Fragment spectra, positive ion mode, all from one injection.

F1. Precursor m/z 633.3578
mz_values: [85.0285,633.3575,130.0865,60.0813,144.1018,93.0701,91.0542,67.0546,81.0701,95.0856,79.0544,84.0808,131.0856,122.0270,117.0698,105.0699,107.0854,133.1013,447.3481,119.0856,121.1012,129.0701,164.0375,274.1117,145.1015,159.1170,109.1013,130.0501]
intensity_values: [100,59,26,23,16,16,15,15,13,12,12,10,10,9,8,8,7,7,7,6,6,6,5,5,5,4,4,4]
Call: By mass alone: 133.1013 C10H13+, 131.0856 C10H11+, 130.0865 C6H12NO2+, 129.0701 C10H9+, 121.1012 C9H13+, 119.0856 C9H11+, 117.0698 C9H9+, 107.0854 C8H11+, 105.0699 C8H9+, 95.0856 C7H11+, 93.0701 C7H9+, 91.0542 C7H7+, 85.0285 C4H5O2+, 84.0808 C5H10N+, 81.0701 C6H9+, 79.0544 C6H7+, 67.0546 C5H7+, 60.0813 C3H10N+. Tentative formulas, best first: C34H53N2O7S+ (100% of fragment height). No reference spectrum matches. RT = 4.9 min

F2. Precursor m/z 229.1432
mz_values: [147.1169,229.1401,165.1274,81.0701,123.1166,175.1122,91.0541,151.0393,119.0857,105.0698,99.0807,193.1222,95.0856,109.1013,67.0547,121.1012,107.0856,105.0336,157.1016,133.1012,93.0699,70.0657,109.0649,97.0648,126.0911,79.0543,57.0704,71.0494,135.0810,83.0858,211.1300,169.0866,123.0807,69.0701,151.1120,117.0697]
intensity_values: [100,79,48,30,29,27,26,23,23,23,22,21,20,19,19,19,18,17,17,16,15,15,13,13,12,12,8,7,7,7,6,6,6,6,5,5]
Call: Mass differences fit 2 H2O to 193.1222, 3 H2O to 175.1122, CH2O2 + H2O to 165.1274. By mass alone: 169.0866 C9H13O3+, 151.1120 C10H15O+, 123.1166 C9H15+, 123.0807 C8H11O+, 121.1012 C9H13+, 109.1013 C8H13+, 109.0649 C7H9O+, 107.0856 C8H11+, 99.0807 C6H11O+, 97.0648 C6H9O+, 95.0856 C7H11+, 93.0699 C7H9+, 83.0858 C6H11+, 81.0701 C6H9+, 79.0543 C6H7+, 71.0494 C4H7O+, 70.0657 C4H8N+, 69.0701 C5H9+, 67.0547 C5H7+, 57.0704 C4H9+. No formula scored well. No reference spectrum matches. RT = 4.8 min

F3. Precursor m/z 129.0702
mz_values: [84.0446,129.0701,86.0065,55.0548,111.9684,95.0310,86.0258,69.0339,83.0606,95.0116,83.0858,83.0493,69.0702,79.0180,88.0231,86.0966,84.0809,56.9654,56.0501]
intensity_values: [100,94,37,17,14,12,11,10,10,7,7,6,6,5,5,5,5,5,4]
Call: Best ion formula, uncertain: C10H9+. Much of the strong signal is not assigned to this ion. RT = 4.8 min

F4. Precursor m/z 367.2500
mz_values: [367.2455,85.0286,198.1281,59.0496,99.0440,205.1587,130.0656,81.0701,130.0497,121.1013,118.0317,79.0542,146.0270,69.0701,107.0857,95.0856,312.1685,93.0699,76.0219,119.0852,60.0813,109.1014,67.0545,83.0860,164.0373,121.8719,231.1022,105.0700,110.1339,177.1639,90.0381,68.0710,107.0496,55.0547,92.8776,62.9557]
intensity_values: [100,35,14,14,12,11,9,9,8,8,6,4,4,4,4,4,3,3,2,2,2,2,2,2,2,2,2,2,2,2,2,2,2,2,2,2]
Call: By mass alone: 130.0656 C9H8N+, 130.0497 C5H8NO3+, 121.1013 C9H13+, 119.0852 C9H11+, 109.1014 C8H13+, 107.0857 C8H11+, 107.0496 C7H7O+, 105.0700 C8H9+, 95.0856 C7H11+, 93.0699 C7H9+, 85.0286 C4H5O2+, 83.0860 C6H11+, 81.0701 C6H9+, 79.0542 C6H7+, 69.0701 C5H9+, 67.0545 C5H7+, 60.0813 C3H10N+, 59.0496 C3H7O+, 55.0547 C4H7+. No formula scored well. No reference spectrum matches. RT = 4.8 min

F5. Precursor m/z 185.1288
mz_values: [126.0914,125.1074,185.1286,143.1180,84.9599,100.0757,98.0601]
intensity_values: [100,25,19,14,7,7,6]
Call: Likely formula C9H16N2O2 ([M+H]+, ion C9H17N2O2+). RT = 4.8 min.
Assigned peaks: 185.1286 C9H17N2O2+ precursor; 143.1180 C7H15N2O+ (C2H2O lost); 126.0914 C7H12NO+ (C2H5NO lost); 125.1074 C7H13N2+ (C2H4O2 lost); 100.0757 C5H10NO+ (C4H7NO lost); 98.0601 C5H8NO+ (C4H9NO lost)
Candidates for C9H16N2O2 [M+H]+, with the chance of each: N-[3-(2-oxopyrrolidin-1-yl)propyl]acetamide, CC(=O)NCCCN1CCCC1=O, p=0.43; none of these, p=0.57

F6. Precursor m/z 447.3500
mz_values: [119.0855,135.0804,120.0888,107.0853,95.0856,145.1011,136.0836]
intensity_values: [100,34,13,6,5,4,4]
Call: By mass alone: 119.0855 C9H11+, 107.0853 C8H11+, 95.0856 C7H11+. Tentative formulas, best first: C25H51O4S+ (72% of fragment height). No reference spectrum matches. RT = 4.9 min

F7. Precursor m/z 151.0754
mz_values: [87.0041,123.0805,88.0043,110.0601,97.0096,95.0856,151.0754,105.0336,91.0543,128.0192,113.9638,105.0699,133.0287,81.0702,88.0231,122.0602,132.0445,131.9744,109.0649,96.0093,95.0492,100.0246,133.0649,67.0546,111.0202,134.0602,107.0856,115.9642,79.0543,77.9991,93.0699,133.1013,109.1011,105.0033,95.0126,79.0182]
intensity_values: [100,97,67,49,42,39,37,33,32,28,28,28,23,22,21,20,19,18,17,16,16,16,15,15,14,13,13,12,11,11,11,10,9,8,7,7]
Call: Composition C9H11O2+; not identified further. Possibly formed in the source. RT = 4.9 min

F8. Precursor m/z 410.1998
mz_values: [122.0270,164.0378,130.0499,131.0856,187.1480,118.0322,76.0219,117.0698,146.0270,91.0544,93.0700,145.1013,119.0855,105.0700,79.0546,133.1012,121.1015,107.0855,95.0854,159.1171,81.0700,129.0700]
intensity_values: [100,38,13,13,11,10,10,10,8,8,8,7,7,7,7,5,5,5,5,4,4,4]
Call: Likely formula C21H31NO5S ([M+H]+, ion C21H32NO5S+). RT = 4.7 min.
Assigned peaks: 187.1480 C14H19+; 164.0378 C5H10NO3S+; 159.1171 C12H15+; 146.0270 C5H8NO2S+; 145.1013 C11H13+; 133.1012 C10H13+; 131.0856 C10H11+; 130.0499 C5H8NO3+; 129.0700 C10H9+; 122.0270 C3H8NO2S+; 121.1015 C9H13+; 119.0855 C9H11+; 118.0322 C4H8NOS+; 117.0698 C9H9+; 107.0855 C8H11+; 105.0700 C8H9+; 95.0854 C7H11+; 93.0700 C7H9+; 91.0544 C7H7+; 81.0700 C6H9+; 79.0546 C6H7+; 76.0219 C2H6NS+
Candidates for C21H31NO5S [M+H]+, with the chance of each: CCCCCC=CC=CC=CC=CC(CC(=O)O)SCC(NC(C)=O)C(=O)O (in silico), p=0.20; none of these, p=0.80

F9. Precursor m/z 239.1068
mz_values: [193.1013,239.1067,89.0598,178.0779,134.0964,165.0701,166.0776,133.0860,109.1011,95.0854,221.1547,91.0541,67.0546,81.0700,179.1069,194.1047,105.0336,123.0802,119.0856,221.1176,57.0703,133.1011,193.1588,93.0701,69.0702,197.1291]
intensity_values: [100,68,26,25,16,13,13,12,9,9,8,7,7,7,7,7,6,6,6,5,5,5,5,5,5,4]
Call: Likely formula C16H14O2 ([M+H]+, ion C16H15O2+). RT = 4.9 min.
Assigned peaks: 239.1067 C16H15O2+ precursor; 193.1013 C15H13+ (CH2O2 lost); 178.0779 C14H10+•; 166.0776 C13H10+•; 165.0701 C13H9+ (C3H6O2 lost); 123.0802 C8H11O+; 119.0856 C9H11+; 105.0336 C7H5O+; 93.0701 C7H9+; 91.0541 C7H7+; 81.0700 C6H9+; 69.0702 C5H9+; 67.0546 C5H7+; 57.0703 C4H9+
Candidates, with the chance of each: Cicloprofen, CC(C(=O)O)c1ccc2c(c1)Cc1ccccc1-2 as [M+H]+, p=0.13; 2-[4-[hydroxy(phenyl)methyl]phenyl]propanoic acid, CC(C(=O)O)c1ccc(C(O)c2ccccc2)cc1 as [M+H-H2O]+, p=0.05; none of these, p=0.82

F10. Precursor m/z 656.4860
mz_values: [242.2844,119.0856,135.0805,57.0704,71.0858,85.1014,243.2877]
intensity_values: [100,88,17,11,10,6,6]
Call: By mass alone: 135.0805 C9H11O+, 119.0856 C9H11+, 85.1014 C6H13+, 71.0858 C5H11+, 57.0704 C4H9+. Tentative formulas, best first: C33H71NO9P+ (91% of fragment height); C40H66NO6+ (91% of fragment height). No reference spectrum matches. RT = 4.9 min

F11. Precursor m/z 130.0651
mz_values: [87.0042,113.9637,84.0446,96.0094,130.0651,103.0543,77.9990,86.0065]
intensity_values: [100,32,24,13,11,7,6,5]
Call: Best ion formula, uncertain: C9H8N+. Much of the strong signal is not assigned to this ion. RT = 4.7 min

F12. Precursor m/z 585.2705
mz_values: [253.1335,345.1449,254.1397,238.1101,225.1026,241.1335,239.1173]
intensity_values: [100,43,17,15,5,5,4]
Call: Likely formula C33H36N4O6 ([M+H]+, ion C33H37N4O6+). RT = 4.8 min.
Assigned peaks: 345.1449 C18H21N2O5+; 253.1335 C16H17N2O+; 241.1335 C15H17N2O+; 239.1173 C15H15N2O+; 238.1101 C15H14N2O+•; 225.1026 C14H13N2O+
Candidates for C33H36N4O6 [M+H]+, with the chance of each: C=CC1=C(C)C(=Cc2[nH]c(Cc3[nH]c(C=C4NC(=O)C(C)=C4CCC(=O)O)c(CCC(=O)O)c3C)c(C)c2C=C)NC1=O, p=0.14; C=CC1=C(C)C(=O)NC1=Cc1[nH]c(Cc2[nH]c(C=C3NC(=O)C(C)=C3CCC(=O)O)c(CCC(=O)O)c2C)c(C=C)c1C, p=0.07; C=C=c1c(C)c(O)[nH]c1=Cc1[nH]c(Cc2[nH]c(C=c3[nH]c(O)c(C)c3=CCC(=O)O)c(CCC(=O)O)c2C)c(C)c1C=C, p=0.04; none of these, p=0.75

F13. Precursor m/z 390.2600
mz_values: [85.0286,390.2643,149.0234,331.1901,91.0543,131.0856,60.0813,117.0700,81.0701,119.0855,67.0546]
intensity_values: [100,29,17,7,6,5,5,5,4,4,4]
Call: Likely the lipid CAR 14:2 (C21H37NO4, [M+Na]+). This ion alone may not settle the call. RT = 4.7 min.
Assigned peaks: 390.2643 C21H37NNaO4+ precursor; 149.0234 C8H5O3+; 131.0856 C10H11+; 119.0855 C9H11+; 117.0700 C9H9+; 91.0543 C7H7+; 85.0286 C4H5O2+; 81.0701 C6H9+; 67.0546 C5H7+; 60.0813 C3H10N+

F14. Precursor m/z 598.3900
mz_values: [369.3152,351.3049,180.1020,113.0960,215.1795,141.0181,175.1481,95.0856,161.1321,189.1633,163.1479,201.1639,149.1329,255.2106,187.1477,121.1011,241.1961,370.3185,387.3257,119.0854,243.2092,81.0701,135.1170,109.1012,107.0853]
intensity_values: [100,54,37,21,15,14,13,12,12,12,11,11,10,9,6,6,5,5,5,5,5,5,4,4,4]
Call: Tentative formulas, best first: C39H52NO4+ (97% of fragment height). Assuming C39H52NO4+: assigned ions: 387.3257 C26H43O2+, 369.3152 C26H41O+, 351.3049 C26H39+, 255.2106 C19H27+, 241.1961 C18H25+, 215.1795 C16H23+, 201.1639 C15H21+, 189.1633 C14H21+, 187.1477 C14H19+, 180.1020 C10H14NO2+, 175.1481 C13H19+, 163.1479 C12H19+, 161.1321 C12H17+, 149.1329 C11H17+, 141.0181 C6H5O4+, 135.1170 C10H15+, 121.1011 C9H13+, 119.0854 C9H11+, 113.0960 C7H13O+, 109.1012 C8H13+, 107.0853 C8H11+, 95.0856 C7H11+, 81.0701 C6H9+. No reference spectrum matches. RT = 4.9 min

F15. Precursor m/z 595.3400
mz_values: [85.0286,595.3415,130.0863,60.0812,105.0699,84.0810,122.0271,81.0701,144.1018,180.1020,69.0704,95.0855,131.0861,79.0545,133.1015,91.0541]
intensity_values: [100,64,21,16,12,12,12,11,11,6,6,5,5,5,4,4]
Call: Best ion formula, uncertain: C33H45N4O6+. The selected precursor is its M+2 isotope peak. RT = 4.8 min

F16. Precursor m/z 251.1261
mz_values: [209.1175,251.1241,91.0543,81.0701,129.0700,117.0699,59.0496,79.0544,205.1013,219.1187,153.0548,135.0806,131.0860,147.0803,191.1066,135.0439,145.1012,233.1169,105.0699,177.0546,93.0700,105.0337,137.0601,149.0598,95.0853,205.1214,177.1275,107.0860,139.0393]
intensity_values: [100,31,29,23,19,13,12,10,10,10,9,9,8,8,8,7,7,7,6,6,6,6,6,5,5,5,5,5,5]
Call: Best ion formula, uncertain: C12H20NaO4+. This ion alone may not settle the call. RT = 4.8 min.
Assigned peaks: 251.1241 C12H20NaO4+ precursor; 209.1175 C12H17O3+ (H3NaO lost); 191.1066 C12H15O2+ (H5NaO2 lost); 177.1275 C12H17O+ (H3NaO3 lost); 153.0548 C8H9O3+ (C4H11NaO lost); 149.0598 C9H9O2+; 147.0803 C10H11O+; 145.1012 C11H13+; 139.0393 C7H7O3+; 137.0601 C8H9O2+; 135.0806 C9H11O+; 135.0439 C8H7O2+; 131.0860 C10H11+; 129.0700 C10H9+; 117.0699 C9H9+; 107.0860 C8H11+; 105.0699 C8H9+; 105.0337 C7H5O+; 95.0853 C7H11+; 93.0700 C7H9+; 91.0543 C7H7+; 81.0701 C6H9+; 79.0544 C6H7+; 59.0496 C3H7O+

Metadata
Organism: Homo sapiens
Mass spectrometer: Q Exactive
Study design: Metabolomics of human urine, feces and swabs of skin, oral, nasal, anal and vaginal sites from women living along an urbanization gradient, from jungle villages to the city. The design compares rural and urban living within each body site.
Method: C18 positive ESI, Q Exactive
Clinical group: healthy
Extract: methanol
Material: urine
Title: Amerindians UrbanizationGradient
